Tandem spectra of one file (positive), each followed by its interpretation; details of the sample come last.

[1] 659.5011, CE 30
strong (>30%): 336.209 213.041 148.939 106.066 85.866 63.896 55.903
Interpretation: Composition C39H72KO5+; not identified further. This ion alone may not settle the call. Some main peaks are unassigned, so the spectrum may be mixed. Retention time: 38.8 min.

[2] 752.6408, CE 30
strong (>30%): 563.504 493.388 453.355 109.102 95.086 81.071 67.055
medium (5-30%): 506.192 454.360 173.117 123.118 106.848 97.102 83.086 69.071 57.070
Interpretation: Ion formula probably C45H86NO7+. Retention time: 38.8 min.
Peak assignments: 57.070 C4H9+ | 67.055 C5H7+ | 69.071 C5H9+ | 81.071 C6H9+ | 83.086 C6H11+ | 95.086 C7H11+ | 97.102 C7H13+ | 109.102 C8H13+ | 123.118 C9H15+ | 173.117 C9H17O3+ | 563.504 C36H67O4+ (loss of C9H19NO3)

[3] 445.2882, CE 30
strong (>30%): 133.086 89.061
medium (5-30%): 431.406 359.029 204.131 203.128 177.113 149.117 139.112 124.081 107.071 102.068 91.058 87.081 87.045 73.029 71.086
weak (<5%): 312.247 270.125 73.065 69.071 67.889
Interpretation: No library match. Formula: undetermined. Retention time: 38.8 min.

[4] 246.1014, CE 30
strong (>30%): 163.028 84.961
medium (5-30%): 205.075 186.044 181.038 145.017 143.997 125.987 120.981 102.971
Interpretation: Reads as calcium adduct ion (CaC9H20NO4+). Confidence 0.85. Retention time: 38.8 min.

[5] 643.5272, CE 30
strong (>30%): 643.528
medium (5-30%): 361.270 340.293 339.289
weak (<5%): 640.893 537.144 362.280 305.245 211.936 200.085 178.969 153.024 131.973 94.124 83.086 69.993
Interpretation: Ion formula probably C39H72NaO5+. Retention time: 38.9 min.

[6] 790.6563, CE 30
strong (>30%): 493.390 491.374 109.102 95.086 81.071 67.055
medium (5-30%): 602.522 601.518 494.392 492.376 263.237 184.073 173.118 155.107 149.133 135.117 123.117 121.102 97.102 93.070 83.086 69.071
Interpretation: C48H88NO7+; most likely C48H84O7 as [M+NH4]+. No structure assigned. Confidence 0.96. Retention time: 38.9 min.
Peak assignments: 67.055 C5H7+ | 69.071 C5H9+ | 81.071 C6H9+ | 83.086 C6H11+ | 93.070 C7H9+ | 95.086 C7H11+ | 97.102 C7H13+ | 109.102 C8H13+ | 121.102 C9H13+ | 123.117 C9H15+ | 135.117 C10H15+ | 149.133 C11H17+ | 155.107 C9H15O2+ | 173.118 C9H17O3+ | 184.073 C9H12O4+• | 491.374 C30H51O5+ | 493.390 C30H53O5+

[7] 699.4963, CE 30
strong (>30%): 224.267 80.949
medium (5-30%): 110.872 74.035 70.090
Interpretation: Composition C41H72KO6+; not identified further. This ion alone may not settle the call. Some main peaks are unassigned, so the spectrum may be mixed. Retention time: 38.9 min.

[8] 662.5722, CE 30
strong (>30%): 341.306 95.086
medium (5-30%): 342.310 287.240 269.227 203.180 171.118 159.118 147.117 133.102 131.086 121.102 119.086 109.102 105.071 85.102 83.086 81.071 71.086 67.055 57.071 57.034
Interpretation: Ion formula probably C41H76NO5+. Retention time: 39.0 min.
Peak assignments: 57.034 C3H5O+ | 57.071 C4H9+ | 67.055 C5H7+ | 71.086 C5H11+ | 81.071 C6H9+ | 83.086 C6H11+ | 85.102 C6H13+ | 95.086 C7H11+ | 105.071 C8H9+ | 109.102 C8H13+ | 119.086 C9H11+ | 121.102 C9H13+ | 131.086 C10H11+ | 133.102 C10H13+ | 147.117 C11H15+ | 159.118 C12H15+ | 171.118 C13H15+ | 203.180 C15H23+ | 269.227 C20H29+ | 341.306 C21H41O3+

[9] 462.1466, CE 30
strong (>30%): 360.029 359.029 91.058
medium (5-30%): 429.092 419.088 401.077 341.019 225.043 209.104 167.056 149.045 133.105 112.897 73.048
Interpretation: Likely siloxane background ion. Confidence 0.95. Retention time: 39.0 min.

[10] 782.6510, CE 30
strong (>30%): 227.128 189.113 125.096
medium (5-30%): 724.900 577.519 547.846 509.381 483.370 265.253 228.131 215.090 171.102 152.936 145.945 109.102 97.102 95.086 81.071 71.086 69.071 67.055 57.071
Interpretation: Ion formula probably C46H88NO8+. Retention time: 39.0 min.
Peak assignments: 57.071 C4H9+ | 67.055 C5H7+ | 69.071 C5H9+ | 71.086 C5H11+ | 81.071 C6H9+ | 95.086 C7H11+ | 97.102 C7H13+ | 109.102 C8H13+ | 125.096 C8H13O+ | 171.102 C9H15O3+ | 189.113 C9H17O4+ | 227.128 C12H19O4+ | 265.253 C18H33O+ | 483.370 C28H51O6+

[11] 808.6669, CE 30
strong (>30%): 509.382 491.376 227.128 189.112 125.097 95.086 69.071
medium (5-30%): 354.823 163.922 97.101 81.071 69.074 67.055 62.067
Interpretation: Ion formula probably C48H90NO8+. Retention time: 39.1 min.
Peak assignments: 67.055 C5H7+ | 69.071 C5H9+ | 81.071 C6H9+ | 95.086 C7H11+ | 97.101 C7H13+ | 125.097 C8H13O+ | 189.112 C9H17O4+ | 227.128 C12H19O4+

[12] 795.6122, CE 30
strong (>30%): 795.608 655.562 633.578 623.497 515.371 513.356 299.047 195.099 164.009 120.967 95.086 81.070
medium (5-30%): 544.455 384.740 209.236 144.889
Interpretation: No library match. Formula: undetermined. Retention time: 39.1 min.

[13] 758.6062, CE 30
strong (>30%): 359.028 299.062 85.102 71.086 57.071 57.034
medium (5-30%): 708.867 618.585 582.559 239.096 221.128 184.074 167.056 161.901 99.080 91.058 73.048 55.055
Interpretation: Ion formula probably C43H85NO7P+. Retention time: 39.1 min.
Peak assignments: 55.055 C4H7+ | 57.034 C3H5O+ | 57.071 C4H9+ | 71.086 C5H11+ | 85.102 C6H13+ | 99.080 C6H11O+ | 184.074 C5H15NO4P+ | 618.585 C40H76NO3+ (loss of C3H9O4P)

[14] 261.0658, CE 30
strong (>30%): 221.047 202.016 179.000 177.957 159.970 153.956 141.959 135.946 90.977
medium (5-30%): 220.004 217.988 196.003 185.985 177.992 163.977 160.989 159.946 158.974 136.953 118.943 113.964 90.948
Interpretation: Reads as iron adduct ion (FeC9H19NO4+). Confidence 0.83. Retention time: 39.1 min.

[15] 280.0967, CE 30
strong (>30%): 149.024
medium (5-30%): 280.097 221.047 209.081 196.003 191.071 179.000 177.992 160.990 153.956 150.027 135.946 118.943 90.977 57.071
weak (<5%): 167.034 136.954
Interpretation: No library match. Formula candidates: C17H14NO3+ (score 0.28, explains 30%). Retention time: 39.1 min.

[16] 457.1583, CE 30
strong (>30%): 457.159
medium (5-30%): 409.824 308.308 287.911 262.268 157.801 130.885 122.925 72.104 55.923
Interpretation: Composition C21H26N2NaO8+; not identified further. This ion alone may not settle the call. Retention time: 39.2 min.

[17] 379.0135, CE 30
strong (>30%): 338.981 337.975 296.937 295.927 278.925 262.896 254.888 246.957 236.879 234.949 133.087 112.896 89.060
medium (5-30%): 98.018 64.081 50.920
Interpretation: Likely inorganic or metal-containing ion. Confidence 0.80. Retention time: 39.2 min.

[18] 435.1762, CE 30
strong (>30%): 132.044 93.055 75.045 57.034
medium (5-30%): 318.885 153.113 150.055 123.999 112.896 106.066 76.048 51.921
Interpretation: Ion formula probably C21H27N2O8+. Confidence 0.63. Retention time: 39.2 min.
Ranked candidates for C21H26N2O8 [M+H]+: O=C(Nc1ccc(Cc2ccc(NC(=O)OCC(O)CO)cc2)cc1)OCC(O)CO (in silico) (0.18) | something else (0.82)
Peak assignments: 57.034 C3H5O+ | 75.045 C3H7O2+ | 93.055 C3H9O3+ | 106.066 C7H8N+ | 132.044 C8H6NO+ | 150.055 C8H8NO2+

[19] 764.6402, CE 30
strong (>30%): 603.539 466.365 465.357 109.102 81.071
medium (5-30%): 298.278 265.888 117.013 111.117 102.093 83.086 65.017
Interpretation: Ion formula probably C46H86NO7+. Retention time: 39.2 min.

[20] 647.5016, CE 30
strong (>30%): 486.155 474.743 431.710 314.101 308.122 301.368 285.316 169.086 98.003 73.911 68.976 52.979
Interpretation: Composition C38H72KO5+; not identified further. This ion alone may not settle the call. Some main peaks are unassigned, so the spectrum may be mixed. Retention time: 39.2 min.

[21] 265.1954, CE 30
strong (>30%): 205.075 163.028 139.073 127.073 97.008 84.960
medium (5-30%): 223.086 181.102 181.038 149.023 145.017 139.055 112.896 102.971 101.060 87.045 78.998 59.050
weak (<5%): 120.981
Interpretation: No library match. Formula: undetermined. The spectrum may be mixed. Retention time: 39.2 min.

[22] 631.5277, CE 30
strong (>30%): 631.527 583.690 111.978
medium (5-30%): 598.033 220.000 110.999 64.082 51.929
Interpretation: Composition C38H72NaO5+; not identified further. This ion alone may not settle the call. Some main peaks are unassigned, so the spectrum may be mixed. Retention time: 39.3 min.

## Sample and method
Species named by the depositors: Reticulitermes speratus
Acquired on: Q Exactive
Sample metadata: tissue: Worker midgut content; isolate: WMC_MT548; organism: Reticulitermes speratus
